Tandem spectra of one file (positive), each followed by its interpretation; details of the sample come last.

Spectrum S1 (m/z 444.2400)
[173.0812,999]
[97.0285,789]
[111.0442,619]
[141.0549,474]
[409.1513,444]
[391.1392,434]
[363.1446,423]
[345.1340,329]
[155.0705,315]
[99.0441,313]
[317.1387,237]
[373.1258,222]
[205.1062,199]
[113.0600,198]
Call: Fragments with one fitting formula: 173.0812 C8H13O4+, 155.0705 C8H11O3+, 141.0549 C7H9O3+, 113.0600 C6H9O2+, 111.0442 C6H7O2+, 99.0441 C5H7O2+, 97.0285 C5H5O2+. Tentative formulas, best first: C25H34NO6+ (score 0.08, explains 68%). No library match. Retention 4.2 min.

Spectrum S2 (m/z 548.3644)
[89.0599,999] "C4H9O2+"
[133.0861,836] "C6H13O3+"
[273.1602,364]
[177.1126,232] "C8H17O4+"
[109.0649,129] "C7H9O+"
[247.1809,121]
[117.0548,112] "C5H9O3+"
[105.0703,108] "C8H9+"
[95.0493,106] "C6H7O+"
[111.0446,104] "C6H7O2+"
[447.3452,100]
[531.1995,97]
[79.0544,94] "C6H7+"
[81.0701,89] "C6H9+"
Call: Likely formula C24H50O12 ([M+NH4]+, ion C24H54NO12+). Likely class: Organooxygen compounds. This scan alone may not settle the call. Retention 4.3 min.
Structure candidates for C24H50O12 [M+NH4]+, most likely first: CCOCCOCCOCCOCCOCCOCCOCCOCCOCCOCCOCCO (in silico) 0.11 | not listed 0.89

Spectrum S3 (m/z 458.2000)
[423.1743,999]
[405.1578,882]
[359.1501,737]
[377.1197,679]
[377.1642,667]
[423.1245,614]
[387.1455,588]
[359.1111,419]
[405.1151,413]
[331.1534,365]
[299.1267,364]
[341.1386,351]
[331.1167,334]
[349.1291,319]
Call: Likely formula C21H28O10 ([M+NH4]+, ion C21H32NO10+). Retention 4.3 min.

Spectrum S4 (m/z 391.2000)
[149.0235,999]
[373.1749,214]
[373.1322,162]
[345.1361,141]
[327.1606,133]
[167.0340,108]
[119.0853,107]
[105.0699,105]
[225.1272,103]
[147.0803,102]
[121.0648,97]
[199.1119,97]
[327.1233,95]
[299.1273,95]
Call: Fragments with one fitting formula: 121.0648 C8H9O+, 119.0853 C9H11+, 105.0699 C8H9+. Formula: undetermined. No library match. Retention 4.3 min.

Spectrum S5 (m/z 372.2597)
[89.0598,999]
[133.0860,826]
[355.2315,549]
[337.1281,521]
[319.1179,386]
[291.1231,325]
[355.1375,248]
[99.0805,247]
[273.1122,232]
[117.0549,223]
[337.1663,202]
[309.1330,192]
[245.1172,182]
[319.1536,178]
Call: Likely formula C16H34O8 ([M+NH4]+, ion C16H38NO8+). Retention 4.2 min.

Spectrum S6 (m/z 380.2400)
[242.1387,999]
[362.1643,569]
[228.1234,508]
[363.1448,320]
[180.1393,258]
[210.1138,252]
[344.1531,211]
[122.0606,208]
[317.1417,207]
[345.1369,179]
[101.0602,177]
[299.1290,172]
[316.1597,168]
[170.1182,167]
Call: Fragments with one fitting formula: 170.1182 C9H16NO2+, 122.0606 C7H8NO+, 101.0602 C5H9O2+. Formula: undetermined. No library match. Retention 4.4 min.

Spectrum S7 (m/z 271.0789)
[271.0789,999] "C10H16NaO7+ precursor"
[165.0910,116]
[193.0859,115]
[207.1017,113]
[119.0858,109] "C9H11+"
[217.1230,104]
[107.0857,102] "C8H11+"
[135.0807,99] "C9H11O+"
[175.0757,99]
[93.0700,94] "C7H9+"
[147.0804,92]
[109.0650,90] "C7H9O+"
[175.1122,89]
[95.0857,89] "C7H11+"
Call: The ion is C10H16NaO7+. Another ion of the same compound would help confirm this. Retention 4.4 min.

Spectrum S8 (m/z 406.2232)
[362.2332,999] "C21H32NO4+"
[406.2214,959] "C22H32NO6+ precursor"
[353.1228,48]
[325.1275,43]
[388.1792,41]
[388.1414,38]
[307.1167,31]
[374.1461,29]
[95.0491,25]
[123.0800,25]
[109.0653,20]
[99.0438,15]
[371.1311,15]
[165.0912,14]
Call: Tentative composition C22H32NO6+. Retention 4.3 min.

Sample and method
Organism listed for the study: Coral reef
Setting: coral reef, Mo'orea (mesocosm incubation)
Material: seawater exudate (dissolved organic matter)
Study: IIN - Coral Reef Metabolites Moorea
